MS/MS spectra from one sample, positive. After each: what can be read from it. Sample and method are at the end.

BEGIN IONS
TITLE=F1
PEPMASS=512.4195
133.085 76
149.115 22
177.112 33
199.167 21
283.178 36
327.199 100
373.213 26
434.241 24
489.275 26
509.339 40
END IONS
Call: Best ion formula, uncertain: C26H58NO8+. A better scan would help confirm this. RT = 397 s

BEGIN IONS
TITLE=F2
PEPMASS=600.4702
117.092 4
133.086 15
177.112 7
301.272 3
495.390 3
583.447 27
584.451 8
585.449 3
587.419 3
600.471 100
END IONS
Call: Tentatively Polidocanol, CCCCCCCCCCCCOCCOCCOCCOCCOCCOCCOCCOCCOCCO or a related isomer (C30H62O10, [M+NH4]+). RT = 399 s.
Possible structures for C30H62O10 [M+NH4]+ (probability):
61% Polidocanol, CCCCCCCCCCCCOCCOCCOCCOCCOCCOCCOCCOCCOCCO
39% something else
Fragment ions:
117.092 C6H13O2+
133.086 C6H13O3+
177.112 C8H17O4+
301.272 C18H37O3+
495.390 C26H55O8+ (loss of C4H11NO2)
583.447 C30H63O10+ (loss of NH3)
600.471 C30H66NO10+ (precursor)

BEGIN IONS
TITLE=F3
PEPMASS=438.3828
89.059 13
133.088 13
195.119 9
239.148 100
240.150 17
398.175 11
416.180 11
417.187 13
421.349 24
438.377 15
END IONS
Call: Best ion formula, uncertain: C23H52NO6+. This ion alone may not settle the call. RT = 419 s.
Fragment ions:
239.148 C10H23O6+ (loss of C13H29N)
421.349 C23H49O6+ (loss of NH3)
438.377 C23H52NO6+ (precursor)

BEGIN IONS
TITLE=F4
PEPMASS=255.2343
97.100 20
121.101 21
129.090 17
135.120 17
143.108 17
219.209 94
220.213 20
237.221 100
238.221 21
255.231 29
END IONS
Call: Best ion formula, uncertain: C16H31O2+. RT = 434 s.
Possible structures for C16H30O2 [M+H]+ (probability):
8% 5-hexadecanolide, CCCCCCCCCCCC1CCCC(=O)O1
7% 5-Dodecyldihydro-2(3H)-furanone, CCCCCCCCCCCCC1CCC(=O)O1
85% something else
Fragment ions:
97.100 C7H13+ (loss of C9H18O2)
121.101 C9H13+ (loss of C7H18O2)
129.090 C7H13O2+ (loss of C9H18)
219.209 C16H27+ (loss of 2 H2O)
237.221 C16H29O+ (loss of H2O)
255.231 C16H31O2+ (precursor)

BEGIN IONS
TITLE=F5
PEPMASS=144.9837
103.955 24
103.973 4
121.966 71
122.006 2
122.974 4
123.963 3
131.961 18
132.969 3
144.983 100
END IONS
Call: Best ion formula, uncertain: C5H2N2NaS+. A better scan would help confirm this. Much of the strong signal is not assigned to this ion. RT = 440 s

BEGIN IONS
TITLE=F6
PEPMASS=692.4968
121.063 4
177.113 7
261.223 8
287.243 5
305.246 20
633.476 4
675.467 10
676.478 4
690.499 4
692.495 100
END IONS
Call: Best ion formula, uncertain: C36H70NO11+. RT = 400 s.
Fragment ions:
121.063 C8H9O+
177.113 C8H17O4+
261.223 C18H29O+
305.246 C20H33O2+
675.467 C36H67O11+ (loss of NH3)
692.495 C36H70NO11+ (precursor)

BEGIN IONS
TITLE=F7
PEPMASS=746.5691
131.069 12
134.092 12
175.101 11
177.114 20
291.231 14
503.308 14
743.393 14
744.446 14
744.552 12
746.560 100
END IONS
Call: Best ion formula, uncertain: C37H80NO13+. A better scan would help confirm this. RT = 412 s

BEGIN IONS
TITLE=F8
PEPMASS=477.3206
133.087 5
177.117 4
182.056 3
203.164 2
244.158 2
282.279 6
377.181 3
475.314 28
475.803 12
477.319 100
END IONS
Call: Unassigned. RT = 406 s

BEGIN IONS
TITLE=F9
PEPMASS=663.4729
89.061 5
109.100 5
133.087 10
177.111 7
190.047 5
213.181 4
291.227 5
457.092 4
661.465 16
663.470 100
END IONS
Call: Best ion formula, uncertain: C33H68NaO11+. This ion alone may not settle the call. RT = 415 s

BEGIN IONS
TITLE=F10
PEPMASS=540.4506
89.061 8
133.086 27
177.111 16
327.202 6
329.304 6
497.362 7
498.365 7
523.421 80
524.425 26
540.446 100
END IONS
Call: Best ion formula, uncertain: C28H62NO8+. This ion alone may not settle the call. RT = 442 s.
Fragment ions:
327.202 C14H31O8+
523.421 C28H59O8+ (loss of NH3)
540.446 C28H62NO8+ (precursor)

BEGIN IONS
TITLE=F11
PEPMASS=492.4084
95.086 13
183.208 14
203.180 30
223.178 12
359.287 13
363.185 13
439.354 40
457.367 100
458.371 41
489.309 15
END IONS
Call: Best ion formula, uncertain: C30H54NO4+. A better scan would help confirm this. RT = 444 s.
Possible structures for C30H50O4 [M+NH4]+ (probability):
11% Bryodulcosigenin, CC(CCC(O)C(C)(C)O)C1CCC2(C)C3CC=C4C(CCC(O)C4(C)C)C3(C)C(=O)CC12C
89% something else
Fragment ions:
95.086 C7H11+
203.180 C15H23+
439.354 C30H47O2+ (loss of 2 H2O + NH3)
457.367 C30H49O3+ (loss of H2O + NH3)

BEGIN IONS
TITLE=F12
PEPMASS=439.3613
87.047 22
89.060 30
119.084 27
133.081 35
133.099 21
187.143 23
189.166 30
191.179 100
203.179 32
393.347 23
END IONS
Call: Best ion formula, uncertain: C30H47O2+. A better scan would help confirm this. Much of the strong signal is not assigned to this ion. RT = 429 s

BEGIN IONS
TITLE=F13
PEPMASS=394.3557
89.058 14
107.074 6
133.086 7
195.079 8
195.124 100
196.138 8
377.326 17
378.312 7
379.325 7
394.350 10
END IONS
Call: Likely formula C21H44O5 ([M+NH4]+, ion C21H48NO5+). Likely class: Organooxygen compounds. A better scan would help confirm this. RT = 420 s.
Possible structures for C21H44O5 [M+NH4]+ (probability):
19% 2-[2-[2-(2-tridecoxyethoxy)ethoxy]ethoxy]ethanol, CCCCCCCCCCCCCOCCOCCOCCOCCO
8% 2-[2-[2-[2-(11-methyldodecoxy)ethoxy]ethoxy]ethoxy]ethanol, CC(C)CCCCCCCCCCOCCOCCOCCOCCO
3% CCCCCCCCCC(C)CCOCCOCCOCCOCCO (in silico)
70% something else
Fragment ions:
195.124 C8H19O5+ (loss of C13H29N)
377.326 C21H45O5+ (loss of NH3)
394.350 C21H48NO5+ (precursor)

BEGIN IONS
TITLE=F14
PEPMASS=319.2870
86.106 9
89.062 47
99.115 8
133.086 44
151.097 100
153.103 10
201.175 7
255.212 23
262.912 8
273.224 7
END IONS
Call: Likely formula C18H38O4 ([M+H]+, ion C18H39O4+). Likely class: Organooxygen compounds. RT = 404 s.
Possible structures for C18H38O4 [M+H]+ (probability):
30% Triethylene Glycol Monododecyl Ether, CCCCCCCCCCCCOCCOCCOCCO
70% something else
Fragment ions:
99.115 C7H15+
151.097 C6H15O4+ (loss of C12H24)

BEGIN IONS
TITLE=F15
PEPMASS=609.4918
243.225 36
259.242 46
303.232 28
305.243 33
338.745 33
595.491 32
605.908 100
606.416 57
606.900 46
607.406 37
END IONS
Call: Best ion formula, uncertain: C40H65O4+. A better scan would help confirm this. Much of the strong signal is not assigned to this ion. RT = 449 s

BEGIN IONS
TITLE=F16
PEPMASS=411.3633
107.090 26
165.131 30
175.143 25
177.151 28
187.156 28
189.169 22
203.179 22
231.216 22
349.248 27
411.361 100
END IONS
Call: Best ion formula, uncertain: C29H47O+. A better scan would help confirm this. RT = 454 s

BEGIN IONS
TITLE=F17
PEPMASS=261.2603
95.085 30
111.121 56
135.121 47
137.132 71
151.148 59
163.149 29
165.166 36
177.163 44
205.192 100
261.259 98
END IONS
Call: The ion is C19H33+. A better scan would help confirm this. RT = 453 s

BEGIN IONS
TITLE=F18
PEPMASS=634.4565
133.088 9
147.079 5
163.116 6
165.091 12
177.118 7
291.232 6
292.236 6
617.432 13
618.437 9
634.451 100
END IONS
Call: Best ion formula, uncertain: C33H64NO10+. A better scan would help confirm this. RT = 395 s.
Fragment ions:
147.079 C10H11O+
165.091 C10H13O2+
291.232 C19H31O2+
617.432 C33H61O10+ (loss of NH3)

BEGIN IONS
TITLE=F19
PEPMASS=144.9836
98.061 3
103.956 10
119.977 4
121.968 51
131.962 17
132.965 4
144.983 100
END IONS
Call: Best ion formula, uncertain: C5H2N2NaS+. A better scan would help confirm this. RT = 406 s

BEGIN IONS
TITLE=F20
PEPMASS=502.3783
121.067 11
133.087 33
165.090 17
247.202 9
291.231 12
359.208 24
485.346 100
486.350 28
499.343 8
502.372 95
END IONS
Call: Likely formula C27H48O7 ([M+NH4]+, ion C27H52NO7+). RT = 394 s.
Possible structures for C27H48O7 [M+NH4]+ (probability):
50% CCCCCCC(C)(C)c1ccc(OCCOCCOCCOCCOCCOCCO)cc1
50% something else
Fragment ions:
165.090 C10H13O2+
359.208 C18H31O7+ (loss of C9H21N)
485.346 C27H49O7+ (loss of NH3)
502.372 C27H52NO7+ (precursor)

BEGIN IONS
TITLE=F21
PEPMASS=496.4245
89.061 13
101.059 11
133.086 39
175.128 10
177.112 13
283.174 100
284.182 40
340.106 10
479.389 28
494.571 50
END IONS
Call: Likely formula C26H54O7 ([M+NH4]+, ion C26H58NO7+). A better scan would help confirm this. RT = 439 s.
Possible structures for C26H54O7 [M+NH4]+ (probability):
27% 3,6,9,12,15,18-Hexaoxadotriacontan-1-ol, CCCCCCCCCCCCCCOCCOCCOCCOCCOCCOCCO
73% something else
Fragment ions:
101.059 C5H9O2+
283.174 C12H27O7+
479.389 C26H55O7+ (loss of NH3)

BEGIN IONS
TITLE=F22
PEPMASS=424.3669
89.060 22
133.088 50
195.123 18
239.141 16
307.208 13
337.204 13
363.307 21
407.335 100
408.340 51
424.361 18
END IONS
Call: Best ion formula, uncertain: C22H50NO6+. This ion alone may not settle the call. RT = 404 s.
Fragment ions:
195.123 C8H19O5+
363.307 C20H43O5+ (loss of C2H7NO)
407.335 C22H47O6+ (loss of NH3)
424.361 C22H50NO6+ (precursor)

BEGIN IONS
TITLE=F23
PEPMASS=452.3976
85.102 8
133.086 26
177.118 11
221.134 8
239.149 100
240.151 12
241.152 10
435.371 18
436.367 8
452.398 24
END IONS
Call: Likely formula C24H50O6 ([M+NH4]+, ion C24H54NO6+). Likely class: Organooxygen compounds. A better scan would help confirm this. RT = 439 s.
Possible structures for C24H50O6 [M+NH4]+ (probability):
42% CCCCCCCCCCCCCCOCCOCCOCCOCCOCCO
58% something else
Fragment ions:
85.102 C6H13+
239.149 C10H23O6+
435.371 C24H51O6+ (loss of NH3)
436.367 C23H50NO6+ (loss of CH4)
452.398 C24H54NO6+ (precursor)

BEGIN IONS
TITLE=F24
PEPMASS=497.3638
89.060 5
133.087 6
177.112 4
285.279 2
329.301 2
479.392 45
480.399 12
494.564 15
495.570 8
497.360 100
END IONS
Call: Best ion formula, uncertain: C30H50NaO4+. This ion alone may not settle the call. RT = 443 s

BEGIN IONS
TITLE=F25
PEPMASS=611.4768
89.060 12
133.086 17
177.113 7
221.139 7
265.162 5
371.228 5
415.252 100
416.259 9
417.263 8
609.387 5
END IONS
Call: Best ion formula, uncertain: C32H67O10+. RT = 434 s.
Possible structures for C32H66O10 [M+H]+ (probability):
35% CCCCCCCCCCCCCCOCCOCCOCCOCCOCCOCCOCCOCCOCCO
65% something else
Fragment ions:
89.060 C4H9O2+
133.086 C6H13O3+
177.113 C8H17O4+
221.139 C10H21O5+
265.162 C12H25O6+
371.228 C16H35O9+
415.252 C18H39O10+ (loss of C14H28)

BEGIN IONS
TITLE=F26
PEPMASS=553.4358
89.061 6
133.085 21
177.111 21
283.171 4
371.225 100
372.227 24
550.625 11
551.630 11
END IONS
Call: Best ion formula, uncertain: C29H61O9+. A better scan would help confirm this. RT = 415 s.
Possible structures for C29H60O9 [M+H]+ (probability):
23% CCCCCCCCCCCCCOCCOCCOCCOCCOCCOCCOCCOCCO
3% CC(C)CCCCCCCCCCOCCOCCOCCOCCOCCOCCOCCOCCO
74% something else
Fragment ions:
89.061 C4H9O2+
133.085 C6H13O3+
177.111 C8H17O4+
371.225 C16H35O9+ (loss of C13H26)

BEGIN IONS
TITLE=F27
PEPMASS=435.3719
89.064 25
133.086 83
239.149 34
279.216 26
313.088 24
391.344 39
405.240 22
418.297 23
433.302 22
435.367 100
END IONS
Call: Best ion formula, uncertain: C24H51O6+. A better scan would help confirm this. RT = 445 s

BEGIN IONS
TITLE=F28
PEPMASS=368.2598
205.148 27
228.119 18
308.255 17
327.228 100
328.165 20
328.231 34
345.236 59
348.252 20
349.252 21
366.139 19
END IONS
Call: Best ion formula, uncertain: C22H35NNaO2+. This ion alone may not settle the call. RT = 448 s

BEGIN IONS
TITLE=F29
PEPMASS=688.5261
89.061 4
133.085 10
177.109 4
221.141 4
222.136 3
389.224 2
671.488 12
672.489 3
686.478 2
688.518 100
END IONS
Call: Best ion formula, uncertain: C34H74NO12+. Likely class: Organooxygen compounds. A better scan would help confirm this. RT = 397 s.
Fragment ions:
89.061 C4H9O2+
133.085 C6H13O3+
222.136 C9H20NO5+
671.488 C34H71O12+ (loss of NH3)
672.489 C33H70NO12+ (loss of CH4)
688.518 C34H74NO12+ (precursor)

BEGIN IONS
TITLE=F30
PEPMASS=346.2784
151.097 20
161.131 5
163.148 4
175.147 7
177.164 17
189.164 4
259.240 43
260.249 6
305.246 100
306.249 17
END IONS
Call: Best ion formula, uncertain: C22H36NO2+. RT = 446 s.
Fragment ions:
161.131 C12H17+ (loss of C10H19NO2)
163.148 C12H19+ (loss of C10H17NO2)
175.147 C13H19+ (loss of C9H17NO2)
177.164 C13H21+ (loss of C9H15NO2)
189.164 C14H21+ (loss of C8H15NO2)
259.240 C19H31+ (loss of C3H5NO2)
305.246 C20H33O2+ (loss of C2H3N)

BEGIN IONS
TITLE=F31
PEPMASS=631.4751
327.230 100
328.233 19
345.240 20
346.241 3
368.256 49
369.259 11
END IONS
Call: Best ion formula, uncertain: C40H64NaO4+. RT = 447 s

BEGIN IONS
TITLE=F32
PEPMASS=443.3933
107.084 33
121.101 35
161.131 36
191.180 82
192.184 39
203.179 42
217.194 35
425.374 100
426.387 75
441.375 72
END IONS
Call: The ion is C30H51O2+. A better scan would help confirm this. RT = 452 s.
Fragment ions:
107.084 C8H11+
121.101 C9H13+
161.131 C12H17+
191.180 C14H23+
203.179 C15H23+
217.194 C16H25+
425.374 C30H49O+ (loss of H2O)

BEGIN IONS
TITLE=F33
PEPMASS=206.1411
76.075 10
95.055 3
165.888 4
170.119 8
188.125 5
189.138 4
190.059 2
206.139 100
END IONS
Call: Likely formula C9H19NO4 ([M+H]+, ion C9H20NO4+). RT = 407 s.
Possible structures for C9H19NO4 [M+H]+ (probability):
12% Dexpanthenol, CC(C)(CO)C(O)C(=O)NCCCO
88% something else
Fragment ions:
76.075 C3H10NO+ (loss of C6H10O3)
170.119 C9H16NO2+ (loss of 2 H2O)
206.139 C9H20NO4+ (precursor)

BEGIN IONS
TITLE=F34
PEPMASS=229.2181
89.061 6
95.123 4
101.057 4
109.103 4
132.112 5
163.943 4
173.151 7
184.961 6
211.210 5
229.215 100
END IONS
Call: The ion is C14H29O2+. A better scan would help confirm this. RT = 422 s

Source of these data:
Organism: Homo sapiens
Acquired on: maXis
Preparation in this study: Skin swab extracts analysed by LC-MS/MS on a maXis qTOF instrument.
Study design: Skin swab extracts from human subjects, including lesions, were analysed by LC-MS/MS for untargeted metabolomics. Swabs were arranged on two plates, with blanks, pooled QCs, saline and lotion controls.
Material: skin swab extract
Data set: skin swabs
Repository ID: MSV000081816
